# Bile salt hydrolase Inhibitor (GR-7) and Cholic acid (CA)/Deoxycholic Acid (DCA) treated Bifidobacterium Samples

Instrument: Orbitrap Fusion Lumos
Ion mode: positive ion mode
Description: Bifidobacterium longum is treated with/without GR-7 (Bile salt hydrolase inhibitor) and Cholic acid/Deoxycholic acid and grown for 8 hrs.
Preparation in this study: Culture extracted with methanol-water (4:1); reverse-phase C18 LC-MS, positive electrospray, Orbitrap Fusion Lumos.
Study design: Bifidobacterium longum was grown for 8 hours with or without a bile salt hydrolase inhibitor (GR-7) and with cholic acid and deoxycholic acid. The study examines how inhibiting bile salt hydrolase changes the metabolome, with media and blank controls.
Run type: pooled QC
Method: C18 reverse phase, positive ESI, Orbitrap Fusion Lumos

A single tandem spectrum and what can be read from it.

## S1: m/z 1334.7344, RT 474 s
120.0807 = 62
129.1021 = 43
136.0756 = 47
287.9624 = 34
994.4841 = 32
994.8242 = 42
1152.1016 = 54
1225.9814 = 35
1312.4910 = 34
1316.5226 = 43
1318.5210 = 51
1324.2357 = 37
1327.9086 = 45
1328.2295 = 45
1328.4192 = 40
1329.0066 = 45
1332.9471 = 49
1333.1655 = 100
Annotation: Small ions: 136.0756 C8H10NO+, 129.1021 C6H13N2O+, 120.0807 C8H10N+.
